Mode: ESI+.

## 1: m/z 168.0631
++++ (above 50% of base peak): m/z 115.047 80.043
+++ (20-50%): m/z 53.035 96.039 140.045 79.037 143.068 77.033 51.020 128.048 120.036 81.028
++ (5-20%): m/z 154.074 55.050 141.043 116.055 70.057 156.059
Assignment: Composition C8H10NO3+; not identified further. This scan alone may not settle the call. Some main peaks are unassigned, so the spectrum may be mixed. Retention time: 1.6 min.

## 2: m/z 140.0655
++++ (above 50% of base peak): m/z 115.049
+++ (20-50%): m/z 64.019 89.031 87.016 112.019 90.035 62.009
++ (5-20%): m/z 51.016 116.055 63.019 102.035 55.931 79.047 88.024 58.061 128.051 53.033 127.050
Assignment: Formula: undetermined. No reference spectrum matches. Retention time: 1.6 min.

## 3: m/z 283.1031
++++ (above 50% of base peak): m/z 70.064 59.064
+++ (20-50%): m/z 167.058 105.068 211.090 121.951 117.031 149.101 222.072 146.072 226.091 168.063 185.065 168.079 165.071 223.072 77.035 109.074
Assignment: Small ions: 70.064 C4H8N+. Commonly read as 70.064 (proline immonium), though other structures fit. Formula: undetermined. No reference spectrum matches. Retention time: 1.7 min.

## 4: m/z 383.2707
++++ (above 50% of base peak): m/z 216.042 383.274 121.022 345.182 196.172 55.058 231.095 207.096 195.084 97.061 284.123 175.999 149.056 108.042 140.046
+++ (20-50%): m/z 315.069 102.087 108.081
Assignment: Small ions: 108.081 C7H10N+. Formula: undetermined. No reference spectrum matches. Retention time: 1.7 min.

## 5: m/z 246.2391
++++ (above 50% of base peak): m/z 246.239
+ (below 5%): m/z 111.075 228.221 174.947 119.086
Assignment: Composition C14H32NO2+; not identified further. This scan alone may not settle the call. Retention time: 1.7 min.

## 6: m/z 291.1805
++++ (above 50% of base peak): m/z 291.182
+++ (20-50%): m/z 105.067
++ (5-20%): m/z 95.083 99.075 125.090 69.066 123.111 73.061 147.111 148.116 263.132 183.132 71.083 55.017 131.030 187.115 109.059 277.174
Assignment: Small ions: 147.111 C6H15N2O2+, 55.017 C3H3O+. Formula: undetermined. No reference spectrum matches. Retention time: 1.8 min.

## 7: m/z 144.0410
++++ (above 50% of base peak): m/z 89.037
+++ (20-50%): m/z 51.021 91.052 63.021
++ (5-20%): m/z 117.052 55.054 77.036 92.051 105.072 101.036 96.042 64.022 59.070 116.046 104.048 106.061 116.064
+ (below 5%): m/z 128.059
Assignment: Neutral losses: HNCO to 101.036. Formula: undetermined. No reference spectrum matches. Retention time: 1.8 min.

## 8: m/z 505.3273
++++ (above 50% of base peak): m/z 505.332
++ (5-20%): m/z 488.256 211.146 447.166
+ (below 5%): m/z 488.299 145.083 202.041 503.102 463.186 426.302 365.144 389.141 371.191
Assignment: Best ion formula, uncertain: C24H50NaO9+. This ion alone may not settle the call. Retention time: 1.8 min.

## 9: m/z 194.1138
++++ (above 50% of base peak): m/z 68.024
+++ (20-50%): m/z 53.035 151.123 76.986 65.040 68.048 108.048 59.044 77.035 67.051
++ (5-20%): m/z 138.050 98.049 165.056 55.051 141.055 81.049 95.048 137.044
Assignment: Neutral losses: C4H8 to 138.050. Formula: undetermined. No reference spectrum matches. Retention time: 1.9 min.

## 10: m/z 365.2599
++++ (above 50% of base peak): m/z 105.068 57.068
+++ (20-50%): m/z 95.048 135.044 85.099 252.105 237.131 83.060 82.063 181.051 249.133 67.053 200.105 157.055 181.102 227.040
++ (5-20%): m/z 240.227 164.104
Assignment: Small ions: 83.060 C4H7N2+, 57.068 C4H9+. Formula: undetermined. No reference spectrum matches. Retention time: 1.9 min.

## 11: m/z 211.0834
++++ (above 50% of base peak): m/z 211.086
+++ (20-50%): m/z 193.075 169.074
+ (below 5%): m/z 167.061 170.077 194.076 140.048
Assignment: [M+H]+ of C13H10N2O, probably 1-acetyl beta carboline, CC(=O)c1nccc2c1[nH]c1ccccc12. Retention time: 1.9 min.
Chance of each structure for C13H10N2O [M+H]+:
1-acetyl beta carboline, CC(=O)c1nccc2c1[nH]c1ccccc12 73%
1-(3H-benzo[e]benzimidazol-2-yl)ethanone, CC(=O)c1nc2c(ccc3ccccc32)[nH]1 5%
not listed 22%
Peak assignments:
140.048 C10H6N+ (loss of C3H5NO)
167.061 C11H7N2+ (loss of C2H4O)
193.075 C13H9N2+ (loss of H2O)
211.086 C13H11N2O+ (precursor)

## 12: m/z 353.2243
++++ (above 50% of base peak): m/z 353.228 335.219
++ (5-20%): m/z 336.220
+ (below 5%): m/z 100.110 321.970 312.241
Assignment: Best ion formula, uncertain: C18H34NaO5+. Retention time: 1.9 min.
Peak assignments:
335.219 C18H32NaO4+ (loss of H2O)
353.228 C18H34NaO5+ (precursor)

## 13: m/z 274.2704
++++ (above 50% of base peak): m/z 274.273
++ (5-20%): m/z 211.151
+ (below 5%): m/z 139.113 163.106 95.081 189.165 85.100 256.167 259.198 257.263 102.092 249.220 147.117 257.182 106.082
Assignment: Composition C16H36NO2+; not identified further. This scan alone may not settle the call. Retention time: 2.0 min.

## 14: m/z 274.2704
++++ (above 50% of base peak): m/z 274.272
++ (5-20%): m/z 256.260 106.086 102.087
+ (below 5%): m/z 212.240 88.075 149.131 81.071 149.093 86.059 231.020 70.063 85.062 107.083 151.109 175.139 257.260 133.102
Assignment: Composition C16H36NO2+; not identified further. This scan alone may not settle the call. Retention time: 2.0 min.

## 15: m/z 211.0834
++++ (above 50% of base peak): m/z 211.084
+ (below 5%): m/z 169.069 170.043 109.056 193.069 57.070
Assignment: Best ion formula, uncertain: C13H11N2O+. This scan alone may not settle the call. Retention time: 2.0 min.

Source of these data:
Species: Antarctic bacteria
Instrument: Agilent QTOF
This injection: medium: IMA; treatment: untreated control
Study: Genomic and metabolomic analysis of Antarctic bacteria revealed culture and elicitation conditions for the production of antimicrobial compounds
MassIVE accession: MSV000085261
